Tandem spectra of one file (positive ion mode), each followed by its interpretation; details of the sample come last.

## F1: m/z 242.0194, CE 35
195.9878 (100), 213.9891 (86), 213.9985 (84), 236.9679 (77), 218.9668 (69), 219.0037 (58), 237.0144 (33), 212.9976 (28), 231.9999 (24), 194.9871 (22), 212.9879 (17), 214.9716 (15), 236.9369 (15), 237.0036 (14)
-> Neutral losses: C2H4 to 213.9891. No confident formula. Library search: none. Elutes at 22.3 min.

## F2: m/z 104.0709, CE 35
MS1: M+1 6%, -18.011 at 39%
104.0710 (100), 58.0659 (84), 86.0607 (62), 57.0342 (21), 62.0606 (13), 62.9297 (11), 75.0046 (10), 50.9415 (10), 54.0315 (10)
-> [M+H]+ of C4H9NO2; a weak lead is 3-aminoisobutanoic acid, CC(CN)C(=O)O or something close to it. Estimated probability 0.56. Elutes at 22.9 min.
Peak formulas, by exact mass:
- 57.0342 = C3H5O+
- 58.0659 = C3H8N+
- 62.0606 = C2H8NO+
- 86.0607 = C4H8NO+
- 104.0710 = C4H10NO2+ (precursor)
Possible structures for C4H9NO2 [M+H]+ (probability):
- 3-aminoisobutanoic acid, CC(CN)C(=O)O, p=35%
- not listed, p=65%

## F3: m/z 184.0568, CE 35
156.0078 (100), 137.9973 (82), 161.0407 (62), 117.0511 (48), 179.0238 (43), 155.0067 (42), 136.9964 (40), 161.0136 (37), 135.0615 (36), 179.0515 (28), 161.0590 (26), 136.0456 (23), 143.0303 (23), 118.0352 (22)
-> No confident formula. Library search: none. The spectrum may be mixed. Elutes at 22.4 min.

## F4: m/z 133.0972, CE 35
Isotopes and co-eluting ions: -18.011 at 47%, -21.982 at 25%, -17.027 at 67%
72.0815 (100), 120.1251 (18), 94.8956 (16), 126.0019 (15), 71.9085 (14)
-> C5H13N2O2+; most likely C5H12N2O2 as [M+H]+. No structure assigned. Estimated probability 0.89. Elutes at 22.0 min.
Peak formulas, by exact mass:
- 72.0815 = C4H10N+

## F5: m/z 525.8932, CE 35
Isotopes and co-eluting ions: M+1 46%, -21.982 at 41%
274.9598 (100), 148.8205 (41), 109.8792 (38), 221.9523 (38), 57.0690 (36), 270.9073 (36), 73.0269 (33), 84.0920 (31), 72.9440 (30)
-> Reads as inorganic or metal-containing ion. Estimated probability 0.65. Elutes at 21.8 min.

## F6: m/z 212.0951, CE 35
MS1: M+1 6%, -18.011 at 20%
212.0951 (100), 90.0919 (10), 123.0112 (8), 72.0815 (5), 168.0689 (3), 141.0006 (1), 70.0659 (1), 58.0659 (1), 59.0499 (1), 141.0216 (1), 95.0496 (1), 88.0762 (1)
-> Composition C7H18NO4S+; not identified further. Likely class: Organic sulfonic acids and derivatives. Estimated probability 1.00. Elutes at 22.4 min.
Peak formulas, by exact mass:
- 58.0659 = C3H8N+
- 59.0499 = C3H7O+
- 70.0659 = C4H8N+
- 72.0815 = C4H10N+
- 88.0762 = C4H10NO+
- 90.0919 = C4H12NO+
- 95.0496 = C6H7O+
- 123.0112 = C3H7O3S+
- 141.0216 = C3H9O4S+
- 168.0689 = C5H14NO3S+
- 212.0951 = C7H18NO4S+ (precursor)
Possible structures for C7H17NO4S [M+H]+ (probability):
- C[N+](C)(CCO)CCCS(=O)(=O)[O-], p=30%
- not listed, p=70%

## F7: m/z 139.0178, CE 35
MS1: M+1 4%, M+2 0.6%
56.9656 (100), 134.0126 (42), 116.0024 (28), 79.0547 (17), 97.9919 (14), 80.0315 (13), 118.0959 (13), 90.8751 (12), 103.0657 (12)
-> Reads as calcium adduct ion (CaC4H7N2O+). Estimated probability 0.59. Elutes at 22.7 min.

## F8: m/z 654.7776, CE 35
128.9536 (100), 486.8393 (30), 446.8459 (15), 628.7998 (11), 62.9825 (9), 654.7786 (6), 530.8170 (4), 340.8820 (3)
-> Reads as inorganic or metal-containing ion. Estimated probability 0.65. The spectrum may be mixed. Elutes at 23.7 min.

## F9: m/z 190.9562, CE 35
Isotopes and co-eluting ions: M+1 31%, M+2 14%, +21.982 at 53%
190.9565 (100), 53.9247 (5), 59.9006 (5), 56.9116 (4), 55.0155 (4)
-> Reads as inorganic or metal-containing ion. Estimated probability 0.65. Elutes at 22.3 min.

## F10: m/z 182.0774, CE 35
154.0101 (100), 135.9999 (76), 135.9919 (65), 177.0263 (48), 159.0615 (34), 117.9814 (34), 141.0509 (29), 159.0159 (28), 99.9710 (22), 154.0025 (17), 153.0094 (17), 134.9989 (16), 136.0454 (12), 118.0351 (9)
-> Reads as magnesium adduct ion (MgC6H12N3O2+). Estimated probability 0.56. The spectrum may be mixed. Elutes at 23.5 min.

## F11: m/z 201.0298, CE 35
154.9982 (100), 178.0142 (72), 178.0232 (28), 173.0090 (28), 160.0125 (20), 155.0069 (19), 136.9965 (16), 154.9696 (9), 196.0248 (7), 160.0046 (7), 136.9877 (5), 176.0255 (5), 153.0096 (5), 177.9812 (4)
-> Reads as magnesium adduct ion (MgC6H11NO3S+). Estimated probability 0.65. The spectrum may be mixed. Elutes at 22.5 min.

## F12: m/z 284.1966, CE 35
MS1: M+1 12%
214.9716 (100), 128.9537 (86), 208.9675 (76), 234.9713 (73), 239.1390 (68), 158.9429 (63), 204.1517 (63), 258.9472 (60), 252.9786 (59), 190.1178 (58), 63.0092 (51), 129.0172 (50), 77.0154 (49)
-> Reads as inorganic or metal-containing ion. A better scan would help confirm this. Estimated probability 0.78. Elutes at 23.4 min.

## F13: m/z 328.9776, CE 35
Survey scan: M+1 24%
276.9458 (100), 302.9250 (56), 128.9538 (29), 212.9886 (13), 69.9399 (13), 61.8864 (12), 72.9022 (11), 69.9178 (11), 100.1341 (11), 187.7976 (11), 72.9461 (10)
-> Reads as inorganic or metal-containing ion. Estimated probability 0.80. Elutes at 22.4 min.

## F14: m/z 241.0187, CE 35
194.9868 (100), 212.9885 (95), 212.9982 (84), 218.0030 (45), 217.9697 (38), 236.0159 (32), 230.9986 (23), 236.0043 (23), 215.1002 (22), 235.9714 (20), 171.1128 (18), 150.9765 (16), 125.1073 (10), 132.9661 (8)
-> Neutral losses: C2H4 to 212.9885. No confident formula. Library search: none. The spectrum may be mixed. Elutes at 21.9 min.

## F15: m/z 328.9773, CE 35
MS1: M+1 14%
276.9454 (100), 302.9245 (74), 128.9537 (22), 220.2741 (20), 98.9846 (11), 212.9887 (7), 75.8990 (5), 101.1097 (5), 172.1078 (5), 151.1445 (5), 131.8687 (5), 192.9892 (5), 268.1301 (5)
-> Reads as inorganic or metal-containing ion. Estimated probability 0.80. Elutes at 23.4 min.

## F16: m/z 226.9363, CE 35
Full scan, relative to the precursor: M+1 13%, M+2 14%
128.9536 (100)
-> Reads as inorganic or metal-containing ion. A better scan would help confirm this. Estimated probability 0.78. Elutes at 23.7 min.

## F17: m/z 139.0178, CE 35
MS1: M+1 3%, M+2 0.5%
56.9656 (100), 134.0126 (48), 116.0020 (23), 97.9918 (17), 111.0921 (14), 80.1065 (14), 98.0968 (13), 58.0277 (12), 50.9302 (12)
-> Reads as calcium adduct ion (CaC4H7N2O+). Estimated probability 0.59. Elutes at 22.3 min.

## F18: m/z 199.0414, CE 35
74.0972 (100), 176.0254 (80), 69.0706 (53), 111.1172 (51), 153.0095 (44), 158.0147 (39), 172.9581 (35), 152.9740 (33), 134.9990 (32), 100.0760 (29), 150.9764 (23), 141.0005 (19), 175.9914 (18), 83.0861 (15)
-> No confident formula. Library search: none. The spectrum may be mixed. Elutes at 23.6 min.

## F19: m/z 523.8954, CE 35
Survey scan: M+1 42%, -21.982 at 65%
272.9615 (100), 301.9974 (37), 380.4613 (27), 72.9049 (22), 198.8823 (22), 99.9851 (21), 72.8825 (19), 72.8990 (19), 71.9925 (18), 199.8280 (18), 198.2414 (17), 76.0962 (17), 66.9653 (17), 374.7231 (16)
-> Reads as inorganic or metal-containing ion. Estimated probability 0.65. Elutes at 23.3 min.

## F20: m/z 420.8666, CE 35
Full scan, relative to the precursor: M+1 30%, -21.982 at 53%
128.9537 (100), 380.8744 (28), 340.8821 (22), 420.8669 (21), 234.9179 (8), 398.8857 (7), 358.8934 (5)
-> Reads as inorganic or metal-containing ion. Estimated probability 0.80. Elutes at 24.1 min.

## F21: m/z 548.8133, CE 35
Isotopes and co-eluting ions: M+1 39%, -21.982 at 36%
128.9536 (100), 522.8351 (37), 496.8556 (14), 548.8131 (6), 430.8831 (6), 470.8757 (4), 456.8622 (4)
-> Reads as inorganic or metal-containing ion. Estimated probability 0.65. Elutes at 23.6 min.

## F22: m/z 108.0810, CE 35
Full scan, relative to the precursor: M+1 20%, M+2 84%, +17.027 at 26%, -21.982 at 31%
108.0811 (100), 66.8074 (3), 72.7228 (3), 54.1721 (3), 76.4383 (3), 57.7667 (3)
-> Best ion formula, uncertain: C7H10N+. May be an in-source fragment. Elutes at 23.0 min.

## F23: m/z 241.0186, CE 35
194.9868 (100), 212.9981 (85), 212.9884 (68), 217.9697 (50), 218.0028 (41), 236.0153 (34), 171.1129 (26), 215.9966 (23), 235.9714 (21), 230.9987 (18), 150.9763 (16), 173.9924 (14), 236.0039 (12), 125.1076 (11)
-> Neutral losses: C2H4 to 212.9884. No confident formula. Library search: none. The spectrum may be mixed. Elutes at 23.4 min.

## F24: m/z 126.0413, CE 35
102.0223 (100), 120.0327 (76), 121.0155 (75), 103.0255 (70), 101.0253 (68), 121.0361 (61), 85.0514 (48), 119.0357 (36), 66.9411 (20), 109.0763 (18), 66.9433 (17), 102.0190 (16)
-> No confident formula. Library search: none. Elutes at 22.0 min.

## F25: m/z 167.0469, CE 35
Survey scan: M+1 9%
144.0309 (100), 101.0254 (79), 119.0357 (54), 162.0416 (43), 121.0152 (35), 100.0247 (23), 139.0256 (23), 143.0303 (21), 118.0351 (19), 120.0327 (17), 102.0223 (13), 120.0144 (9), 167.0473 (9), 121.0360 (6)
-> No confident formula. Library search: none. Elutes at 22.8 min.

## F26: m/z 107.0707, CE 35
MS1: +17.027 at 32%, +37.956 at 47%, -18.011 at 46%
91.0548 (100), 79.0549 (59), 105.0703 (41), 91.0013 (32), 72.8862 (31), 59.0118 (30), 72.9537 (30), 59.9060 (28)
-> Best ion formula, uncertain: C4H11O3+. This spectrum alone may not be enough to confirm it. Much of the strong signal is not assigned to this ion. Elutes at 21.8 min.

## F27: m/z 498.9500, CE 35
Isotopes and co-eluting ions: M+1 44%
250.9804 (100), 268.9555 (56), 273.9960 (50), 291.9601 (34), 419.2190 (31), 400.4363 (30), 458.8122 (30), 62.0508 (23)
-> Reads as inorganic or metal-containing ion. Estimated probability 0.80. Elutes at 22.2 min.

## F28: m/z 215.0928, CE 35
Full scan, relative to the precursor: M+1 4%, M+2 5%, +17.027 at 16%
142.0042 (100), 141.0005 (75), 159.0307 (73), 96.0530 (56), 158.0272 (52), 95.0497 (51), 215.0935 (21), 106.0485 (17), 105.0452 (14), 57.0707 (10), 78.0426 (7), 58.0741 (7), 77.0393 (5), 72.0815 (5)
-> Neutral losses: C4H8 to 159.0307. By mass alone: 105.0452 C6H5N2+, 95.0497 C6H7O+. No confident formula. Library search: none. Elutes at 23.7 min.

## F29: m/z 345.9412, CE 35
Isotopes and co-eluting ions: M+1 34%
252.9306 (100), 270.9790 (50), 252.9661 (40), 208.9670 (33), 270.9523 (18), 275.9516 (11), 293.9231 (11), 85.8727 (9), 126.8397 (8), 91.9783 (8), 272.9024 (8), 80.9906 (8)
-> Reads as inorganic or metal-containing ion. Estimated probability 0.80. Elutes at 23.2 min.

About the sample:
Instrument: Q Exactive
Preparation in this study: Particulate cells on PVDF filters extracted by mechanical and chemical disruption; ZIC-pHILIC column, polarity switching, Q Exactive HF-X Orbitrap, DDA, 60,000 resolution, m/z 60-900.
This injection: latitude and longitude as deposited: 48.15 N, 123.01 W; material: marine particulate matter on filter; dose: 90 nM; treatment: 13C7,15N-labelled homarine; time: 6 hours; method: HILIC positive mode DDA; setting: Puget Sound seawater, 8 m depth, summer
Title: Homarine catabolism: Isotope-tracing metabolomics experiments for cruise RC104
